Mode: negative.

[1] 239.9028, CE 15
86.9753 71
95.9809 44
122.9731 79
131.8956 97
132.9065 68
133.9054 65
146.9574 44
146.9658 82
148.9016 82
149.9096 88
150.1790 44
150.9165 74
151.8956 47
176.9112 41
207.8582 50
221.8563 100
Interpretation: Reads as inorganic or metal-containing ion. This scan alone may not settle the call. Confidence 0.78. RT 4 s.

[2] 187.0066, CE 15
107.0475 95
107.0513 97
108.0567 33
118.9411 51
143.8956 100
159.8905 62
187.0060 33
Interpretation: C7H7O4S-; most likely C7H8O4S as [M-H]-. No structure assigned. Some main peaks are unassigned, so the spectrum may be mixed. RT 15 s.

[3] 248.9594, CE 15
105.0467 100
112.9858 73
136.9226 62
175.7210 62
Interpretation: Reads as inorganic or metal-containing ion. This scan alone may not settle the call. Confidence 0.78. RT 24 s.

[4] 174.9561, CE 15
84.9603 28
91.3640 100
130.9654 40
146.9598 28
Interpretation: Reads as inorganic or metal-containing ion. This scan alone may not settle the call. Confidence 0.78. RT 26 s.

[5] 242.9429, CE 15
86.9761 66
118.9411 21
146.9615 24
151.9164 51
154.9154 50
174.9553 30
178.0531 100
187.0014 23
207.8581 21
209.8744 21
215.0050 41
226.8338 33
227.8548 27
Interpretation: Reads as inorganic or metal-containing ion. This scan alone may not settle the call. Confidence 0.78. RT 29 s.

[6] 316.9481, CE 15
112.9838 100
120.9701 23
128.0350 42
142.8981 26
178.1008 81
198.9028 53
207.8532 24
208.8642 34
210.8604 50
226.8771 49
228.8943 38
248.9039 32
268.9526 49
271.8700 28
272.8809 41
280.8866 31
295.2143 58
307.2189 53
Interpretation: Reads as inorganic or metal-containing ion. This scan alone may not settle the call. Confidence 0.78. RT 31 s.

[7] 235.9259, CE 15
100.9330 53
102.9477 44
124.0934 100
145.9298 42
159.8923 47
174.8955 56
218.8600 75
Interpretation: Reads as inorganic or metal-containing ion. This scan alone may not settle the call. Confidence 0.78. RT 33 s.

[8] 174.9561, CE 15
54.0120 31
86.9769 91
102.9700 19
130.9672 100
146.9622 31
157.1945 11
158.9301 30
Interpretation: Reads as inorganic or metal-containing ion. Confidence 0.80. RT 34 s.

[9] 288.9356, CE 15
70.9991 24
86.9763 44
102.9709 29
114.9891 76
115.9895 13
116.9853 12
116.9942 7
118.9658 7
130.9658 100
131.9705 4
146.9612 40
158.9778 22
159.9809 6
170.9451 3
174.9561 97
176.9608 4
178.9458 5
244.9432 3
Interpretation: Reads as inorganic or metal-containing ion. Confidence 0.80. RT 36 s.

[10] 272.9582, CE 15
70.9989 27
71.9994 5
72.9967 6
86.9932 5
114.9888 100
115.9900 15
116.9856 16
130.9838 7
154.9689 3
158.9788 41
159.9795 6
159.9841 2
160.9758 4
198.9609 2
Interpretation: Reads as inorganic or metal-containing ion. This scan alone may not settle the call. Confidence 0.78. RT 37 s.

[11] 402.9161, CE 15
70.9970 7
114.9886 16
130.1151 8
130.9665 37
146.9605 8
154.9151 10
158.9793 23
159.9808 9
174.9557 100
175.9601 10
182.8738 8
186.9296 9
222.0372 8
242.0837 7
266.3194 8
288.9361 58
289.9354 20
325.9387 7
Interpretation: Reads as inorganic or metal-containing ion. This scan alone may not settle the call. Confidence 0.78. RT 38 s.

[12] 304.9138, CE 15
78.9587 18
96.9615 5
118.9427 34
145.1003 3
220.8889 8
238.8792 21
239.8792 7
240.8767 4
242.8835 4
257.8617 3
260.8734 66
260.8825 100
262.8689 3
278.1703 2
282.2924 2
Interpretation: Reads as inorganic or metal-containing ion. Confidence 0.80. RT 40 s.

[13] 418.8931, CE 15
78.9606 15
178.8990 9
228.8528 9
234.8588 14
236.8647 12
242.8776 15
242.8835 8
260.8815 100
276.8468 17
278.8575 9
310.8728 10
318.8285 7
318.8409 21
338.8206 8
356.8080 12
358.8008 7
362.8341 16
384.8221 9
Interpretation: Reads as inorganic or metal-containing ion. This scan alone may not settle the call. Confidence 0.78. RT 40 s.

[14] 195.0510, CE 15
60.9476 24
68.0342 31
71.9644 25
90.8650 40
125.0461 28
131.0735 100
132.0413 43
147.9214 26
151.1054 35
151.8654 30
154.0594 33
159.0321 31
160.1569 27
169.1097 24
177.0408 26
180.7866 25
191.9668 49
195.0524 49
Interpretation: Ion formula probably C6H11O7-. Some main peaks are unassigned, so the spectrum may be mixed. RT 43 s.

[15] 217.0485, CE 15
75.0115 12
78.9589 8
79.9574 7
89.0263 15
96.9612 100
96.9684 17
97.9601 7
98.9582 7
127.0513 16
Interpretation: Reads as inorganic or metal-containing ion. This scan alone may not settle the call. Confidence 0.78. RT 43 s.

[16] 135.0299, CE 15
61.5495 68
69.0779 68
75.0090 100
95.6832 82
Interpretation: The ion is C4H7O5-. This scan alone may not settle the call. Some main peaks are unassigned, so the spectrum may be mixed. RT 44 s.

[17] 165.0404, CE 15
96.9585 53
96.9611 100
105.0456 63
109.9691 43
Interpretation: The ion is C5H9O6-. This scan alone may not settle the call. Some main peaks are unassigned, so the spectrum may be mixed. RT 45 s.

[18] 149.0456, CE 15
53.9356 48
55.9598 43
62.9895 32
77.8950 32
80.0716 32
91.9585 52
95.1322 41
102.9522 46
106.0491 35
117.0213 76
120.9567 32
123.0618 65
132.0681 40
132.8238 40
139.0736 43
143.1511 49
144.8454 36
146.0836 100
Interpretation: Ion formula probably C5H9O5-. This scan alone may not settle the call. Some main peaks are unassigned, so the spectrum may be mixed. RT 47 s.

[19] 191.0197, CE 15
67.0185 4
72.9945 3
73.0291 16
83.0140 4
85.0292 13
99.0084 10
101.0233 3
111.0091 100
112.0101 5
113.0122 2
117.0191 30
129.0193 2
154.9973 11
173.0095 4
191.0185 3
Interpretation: [M-H]- of C6H8O7; best candidate, uncertain: Citric acid, O=C(O)CC(O)(CC(=O)O)C(=O)O. This scan alone may not settle the call. Confidence 0.53. RT 48 s.
Candidates for C6H8O7 [M-H]-, with the chance of each: Citric acid, O=C(O)CC(O)(CC(=O)O)C(=O)O: 53%; 2-(dioxiran-3-ylmethyl)-2-hydroxybutanedioic acid, O=C(O)CC(O)(CC1OO1)C(=O)O: 4%; something else: 43%
Annotated peaks: 67.0185 C4H3O-; 73.0291 C3H5O2-; 85.0292 C4H5O2-; 99.0084 C4H3O3-; 111.0091 C5H3O3-; 117.0191 C4H5O4-; 191.0185 precursor

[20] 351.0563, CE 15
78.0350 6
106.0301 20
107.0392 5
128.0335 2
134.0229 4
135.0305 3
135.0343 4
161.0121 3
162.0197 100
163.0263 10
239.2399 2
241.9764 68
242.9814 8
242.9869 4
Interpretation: The ion is C12H15O12-. This scan alone may not settle the call. Some main peaks are unassigned, so the spectrum may be mixed. RT 50 s.

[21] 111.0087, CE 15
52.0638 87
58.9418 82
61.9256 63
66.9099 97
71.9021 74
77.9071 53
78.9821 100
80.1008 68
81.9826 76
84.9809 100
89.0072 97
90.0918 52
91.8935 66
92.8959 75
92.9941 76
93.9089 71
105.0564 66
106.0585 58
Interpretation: Ion formula probably C5H3O3-. May be an in-source fragment. Some main peaks are unassigned, so the spectrum may be mixed. RT 51 s.

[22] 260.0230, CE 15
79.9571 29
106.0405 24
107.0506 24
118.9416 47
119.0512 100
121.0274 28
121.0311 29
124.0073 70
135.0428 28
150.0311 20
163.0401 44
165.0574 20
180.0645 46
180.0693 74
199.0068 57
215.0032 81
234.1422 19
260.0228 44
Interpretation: Ion formula probably C9H10NO6S-. Confidence 0.59. RT 53 s.
Candidates for C9H11NO6S [M-H]-, with the chance of each: tyrosine O-sulfate, NC(Cc1ccc(OS(=O)(=O)O)cc1)C(=O)O: 20%; 2-amino-3-(2-sulfooxyphenyl)propanoic acid, NC(Cc1ccccc1OS(=O)(=O)O)C(=O)O: 7%; something else: 73%
Annotated peaks: 107.0506 C7H7O-; 119.0512 C8H7O-; 124.0073 C2H6NO3S-; 163.0401 C9H7O3-; 199.0068 C8H7O4S-; 215.0032 C8H7O5S-; 260.0228 precursor

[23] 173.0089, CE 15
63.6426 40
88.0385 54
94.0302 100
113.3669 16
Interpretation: Ion formula probably C6H5O6-. This scan alone may not settle the call. Some main peaks are unassigned, so the spectrum may be mixed. RT 54 s.

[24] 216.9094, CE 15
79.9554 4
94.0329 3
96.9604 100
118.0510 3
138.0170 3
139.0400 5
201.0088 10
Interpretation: Reads as inorganic or metal-containing ion. This scan alone may not settle the call. Confidence 0.78. RT 56 s.

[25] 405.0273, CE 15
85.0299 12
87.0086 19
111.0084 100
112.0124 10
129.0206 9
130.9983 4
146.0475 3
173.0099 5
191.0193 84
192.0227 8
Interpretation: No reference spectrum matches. Candidate ion formulas, none certain: C12H14N4O8PS-, score 0.14. RT 60 s.

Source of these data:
Mass spectrometer: Waters SYNAPT G2-S
